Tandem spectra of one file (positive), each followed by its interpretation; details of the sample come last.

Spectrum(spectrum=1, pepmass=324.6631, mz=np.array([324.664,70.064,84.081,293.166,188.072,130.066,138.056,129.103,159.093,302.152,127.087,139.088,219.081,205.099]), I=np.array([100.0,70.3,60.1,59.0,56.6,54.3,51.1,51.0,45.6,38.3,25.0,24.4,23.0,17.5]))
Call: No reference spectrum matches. No confident formula. Low-mass fragments fit 84.081 C5H10N+, 70.064 C4H8N+. Possible markers: 84.081 (lysine or pipecolate immonium), 70.064 (proline immonium). Retention 185 s.

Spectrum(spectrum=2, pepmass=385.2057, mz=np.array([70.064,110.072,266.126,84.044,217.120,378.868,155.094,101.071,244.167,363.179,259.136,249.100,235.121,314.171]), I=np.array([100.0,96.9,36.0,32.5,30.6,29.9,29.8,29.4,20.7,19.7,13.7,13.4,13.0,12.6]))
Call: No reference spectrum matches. No confident formula. Low-mass fragments fit 101.071 C4H9N2O+, 70.064 C4H8N+. Possible markers: 70.064 (proline immonium). Retention 190 s.

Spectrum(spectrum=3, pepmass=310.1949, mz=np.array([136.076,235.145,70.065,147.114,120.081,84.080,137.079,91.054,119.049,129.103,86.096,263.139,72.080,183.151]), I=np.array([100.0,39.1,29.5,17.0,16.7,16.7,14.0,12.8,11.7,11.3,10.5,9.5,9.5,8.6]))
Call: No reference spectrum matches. No confident formula. Low-mass fragments fit 86.096 C5H12N+, 84.080 C5H10N+, 72.080 C4H10N+, 70.065 C4H8N+. Possible markers: 84.080 (lysine or pipecolate immonium), 70.065 (proline immonium). Retention 178 s.

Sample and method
Sample origin: Burkholderia
MS platform: impact
This injection: extract: solid-phase extraction; strain: Burkholderia cenocepacia J2315; medium: LB; time: 24 h
Data set: Burkholderia trimethoprim LB
